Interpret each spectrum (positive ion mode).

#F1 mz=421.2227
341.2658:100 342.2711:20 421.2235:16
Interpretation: Likely 2-[2-(2-dodecoxyethoxy)ethoxy]ethyl hydrogen sulfate, CCCCCCCCCCCCOCCOCCOCCOS(=O)(=O)O or a close isomer (C18H38O7S, [M+Na]+). Confidence 0.73. It comes off at 357 s.
Ranked candidates for C18H38O7S [M+Na]+: 2-[2-(2-dodecoxyethoxy)ethoxy]ethyl hydrogen sulfate, CCCCCCCCCCCCOCCOCCOCCOS(=O)(=O)O 73% | none of these 27%
Annotated peaks: m/z 421.2235 C18H38NaO7S+ (precursor) | m/z 341.2658 C18H38NaO4+ loss of SO3

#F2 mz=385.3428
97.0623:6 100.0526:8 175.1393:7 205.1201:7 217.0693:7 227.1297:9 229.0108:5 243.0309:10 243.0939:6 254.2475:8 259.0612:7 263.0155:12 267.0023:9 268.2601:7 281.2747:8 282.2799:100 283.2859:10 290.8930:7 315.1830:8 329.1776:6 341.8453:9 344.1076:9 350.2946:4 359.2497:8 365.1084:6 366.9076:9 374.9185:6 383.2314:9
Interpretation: Tentative composition C22H45N2O3+. Confidence 0.60. It comes off at 333 s.
Annotated peaks: m/z 282.2799 C18H36NO+ loss of C4H9NO2 | m/z 254.2475 C16H32NO+ loss of C6H13NO2 | m/z 205.1201 C13H17O2+ loss of C9H28N2O

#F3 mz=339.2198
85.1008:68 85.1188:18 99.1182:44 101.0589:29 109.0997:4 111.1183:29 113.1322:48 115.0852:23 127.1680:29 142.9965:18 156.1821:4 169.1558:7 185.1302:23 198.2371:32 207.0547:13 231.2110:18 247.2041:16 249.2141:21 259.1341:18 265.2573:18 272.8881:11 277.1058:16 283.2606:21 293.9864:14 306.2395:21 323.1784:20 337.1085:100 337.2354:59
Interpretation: By mass alone: 115.0852 C5H11N2O+, 113.1322 C8H17+, 111.1183 C8H15+, 99.1182 C7H15+, 85.1008 C6H13+. It comes off at 389 s.

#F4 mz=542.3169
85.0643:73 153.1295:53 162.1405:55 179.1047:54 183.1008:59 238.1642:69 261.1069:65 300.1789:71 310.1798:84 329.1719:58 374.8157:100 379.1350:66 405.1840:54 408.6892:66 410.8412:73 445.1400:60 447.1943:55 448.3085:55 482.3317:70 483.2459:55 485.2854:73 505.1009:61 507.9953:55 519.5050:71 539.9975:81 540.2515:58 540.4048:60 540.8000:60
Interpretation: Tentative composition C26H50NNaO7P+. Another ion of the same compound would help confirm this. It comes off at 337 s.

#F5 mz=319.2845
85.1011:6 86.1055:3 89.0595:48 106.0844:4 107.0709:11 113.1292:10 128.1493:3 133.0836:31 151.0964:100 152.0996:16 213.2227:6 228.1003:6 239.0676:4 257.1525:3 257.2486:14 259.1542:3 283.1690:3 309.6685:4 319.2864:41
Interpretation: [M+H]+ of C18H38O4; a weak lead is Triethylene Glycol Monododecyl Ether, CCCCCCCCCCCCOCCOCCOCCO or something close to it. Class: Organooxygen compounds. Confidence 0.68. It comes off at 357 s.
Ranked candidates for C18H38O4 [M+H]+: Triethylene Glycol Monododecyl Ether, CCCCCCCCCCCCOCCOCCOCCO 68% | none of these 32%
Annotated peaks: m/z 319.2864 C18H39O4+ (precursor) | m/z 257.2486 C16H33O2+ loss of C2H6O2 | m/z 213.2227 C14H29O+ loss of C4H10O3 | m/z 151.0964 C6H15O4+ loss of C12H24 | m/z 107.0709 C4H11O3+ | m/z 85.1011 C6H13+

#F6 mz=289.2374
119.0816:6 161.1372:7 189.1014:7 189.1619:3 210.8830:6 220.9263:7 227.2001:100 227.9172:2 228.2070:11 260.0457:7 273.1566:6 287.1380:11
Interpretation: Tentative composition C16H33O4+. Confidence 0.63. It comes off at 381 s.
Ranked candidates for C16H32O4 [M+H]+: Diethylene glycol monolaurate, CCCCCCCCCCCC(=O)OCCOCCO 36% | none of these 64%
Annotated peaks: m/z 227.2001 C14H27O2+ loss of C2H6O2

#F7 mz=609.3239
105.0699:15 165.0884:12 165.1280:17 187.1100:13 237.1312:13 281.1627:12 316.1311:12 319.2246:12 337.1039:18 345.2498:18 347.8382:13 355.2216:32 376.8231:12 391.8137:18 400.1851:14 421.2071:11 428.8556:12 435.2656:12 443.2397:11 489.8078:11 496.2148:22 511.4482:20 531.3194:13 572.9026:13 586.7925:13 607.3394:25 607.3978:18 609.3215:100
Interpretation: Tentative composition C30H50NaO11+. Another ion of the same compound would help confirm this. It comes off at 335 s.

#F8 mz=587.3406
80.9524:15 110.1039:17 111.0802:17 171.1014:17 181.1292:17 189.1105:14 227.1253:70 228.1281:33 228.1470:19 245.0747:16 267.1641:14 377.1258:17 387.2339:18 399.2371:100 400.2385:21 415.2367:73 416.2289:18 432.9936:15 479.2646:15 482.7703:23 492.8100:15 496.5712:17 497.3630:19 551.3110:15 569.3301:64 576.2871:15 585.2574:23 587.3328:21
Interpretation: Tentative composition C30H51O11+. It comes off at 334 s.
Annotated peaks: m/z 569.3301 C30H49O10+ loss of H2O | m/z 415.2367 C21H35O8+ loss of C9H16O3 | m/z 399.2371 C21H35O7+ loss of C9H16O4 | m/z 387.2339 C20H35O7+ | m/z 227.1253 C12H19O4+ | m/z 189.1105 C9H17O4+ | m/z 171.1014 C9H15O3+ | m/z 111.0802 C7H11O+

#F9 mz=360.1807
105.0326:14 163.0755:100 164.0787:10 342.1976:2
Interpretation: Tentatively Di(propylene glycol) dibenzoate, CC(COCC(C)OC(=O)c1ccccc1)OC(=O)c1ccccc1 (C20H22O5, [M+NH4]+). Class: Benzene and substituted derivatives. Confidence 0.63. It comes off at 366 s.
Ranked candidates for C20H22O5 [M+NH4]+: Di(propylene glycol) dibenzoate, CC(COCC(C)OC(=O)c1ccccc1)OC(=O)c1ccccc1 63% | 2-(2-benzoyloxypropoxy)propyl benzoate, CC(COC(=O)c1ccccc1)OCC(C)OC(=O)c1ccccc1 14% | 2-(1-benzoyloxypropan-2-yloxy)propyl benzoate, CC(COC(=O)c1ccccc1)OC(C)COC(=O)c1ccccc1 6% | 3-(3-benzoyloxypropoxy)propyl benzoate, O=C(OCCCOCCCOC(=O)c1ccccc1)c1ccccc1 4% | none of these 13%
Annotated peaks: m/z 163.0755 C10H11O2+ loss of C10H15NO3 | m/z 105.0326 C7H5O+

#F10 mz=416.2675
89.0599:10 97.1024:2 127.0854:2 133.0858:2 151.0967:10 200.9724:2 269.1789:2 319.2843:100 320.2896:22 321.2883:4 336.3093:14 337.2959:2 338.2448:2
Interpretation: [M+NH4]+ of C18H38O7S; a weak lead is 2-[2-(2-dodecoxyethoxy)ethoxy]ethyl hydrogen sulfate, CCCCCCCCCCCCOCCOCCOCCOS(=O)(=O)O or something close to it. Confidence 0.62. It comes off at 358 s.
Ranked candidates for C18H38O7S [M+NH4]+: 2-[2-(2-dodecoxyethoxy)ethoxy]ethyl hydrogen sulfate, CCCCCCCCCCCCOCCOCCOCCOS(=O)(=O)O 62% | none of these 38%
Annotated peaks: m/z 319.2843 C18H39O4+ loss of H3NO3S | m/z 151.0967 C6H15O4+ | m/z 89.0599 C4H9O2+

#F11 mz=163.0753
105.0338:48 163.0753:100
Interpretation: Ion formula C10H11O2+; adduct and structure open. This scan alone may not settle the call. Confidence 0.96. It comes off at 365 s.
Ranked candidates: Allyl benzoate, C=CCOC(=O)c1ccccc1 as [M+H]+ 34% | Benzoylacetone, CC(=O)CC(=O)c1ccccc1 as [M+H]+ 10% | 3-hydroxypropyl benzoate, O=C(OCCCO)c1ccccc1 as [M+H-H2O]+ 5% | none of these 51%
Annotated peaks: m/z 163.0753 C10H11O2+ (precursor) | m/z 105.0338 C7H5O+ loss of C3H6O

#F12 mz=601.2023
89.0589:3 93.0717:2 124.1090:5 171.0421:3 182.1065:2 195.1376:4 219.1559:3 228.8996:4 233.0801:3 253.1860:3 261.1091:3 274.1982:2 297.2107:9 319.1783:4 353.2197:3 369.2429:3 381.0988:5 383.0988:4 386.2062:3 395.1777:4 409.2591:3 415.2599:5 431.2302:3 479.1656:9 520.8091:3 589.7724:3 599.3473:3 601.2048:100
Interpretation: By mass alone: 93.0717 C7H9+, 89.0589 C4H9O2+. Often a marker: 89.0589 (polyethylene glycol unit); isomers are possible. It comes off at 389 s.

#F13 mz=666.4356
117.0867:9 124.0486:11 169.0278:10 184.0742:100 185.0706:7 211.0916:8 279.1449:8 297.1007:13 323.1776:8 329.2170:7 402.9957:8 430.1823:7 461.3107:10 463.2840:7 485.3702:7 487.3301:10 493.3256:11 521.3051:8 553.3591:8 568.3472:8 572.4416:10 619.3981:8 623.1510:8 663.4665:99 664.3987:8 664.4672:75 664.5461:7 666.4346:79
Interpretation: Ion formula C33H65NO10P+; adduct and structure open. This scan alone may not settle the call. It comes off at 389 s.

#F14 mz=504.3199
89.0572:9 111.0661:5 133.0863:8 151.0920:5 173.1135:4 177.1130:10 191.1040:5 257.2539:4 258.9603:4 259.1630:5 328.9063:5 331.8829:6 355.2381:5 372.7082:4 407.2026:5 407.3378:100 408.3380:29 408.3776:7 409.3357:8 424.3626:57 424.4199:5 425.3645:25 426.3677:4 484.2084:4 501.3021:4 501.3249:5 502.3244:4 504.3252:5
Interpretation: [M+NH4]+ of C22H46O9S; a weak lead is C12-alkyl-5-ethoxy-sulfate, CCCCCCCCCCCCOCCOCCOCCOCCOCCOS(=O)(=O)O or something close to it. It comes off at 370 s.

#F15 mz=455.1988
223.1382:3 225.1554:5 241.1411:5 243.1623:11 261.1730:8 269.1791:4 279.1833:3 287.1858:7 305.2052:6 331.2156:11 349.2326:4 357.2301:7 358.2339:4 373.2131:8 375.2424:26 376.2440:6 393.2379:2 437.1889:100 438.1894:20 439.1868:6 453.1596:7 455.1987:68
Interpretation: Neutral losses: H2O to 437.1889, SO3 to 375.2424. Candidate ion formulas, none certain: C19H37O8P2+ (84% of fragment height). It comes off at 359 s.

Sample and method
Source: Homo sapiens
Mass spectrometer: maXis
Study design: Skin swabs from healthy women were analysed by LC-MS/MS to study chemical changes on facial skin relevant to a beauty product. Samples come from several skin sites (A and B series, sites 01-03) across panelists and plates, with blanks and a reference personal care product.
Sample metadata: material: facial skin swab; extract: ethanol-water 1:1; method: C18 reverse phase, ESI positive, maXis; clinical group: healthy
Study: Shiseido skin samples
Repository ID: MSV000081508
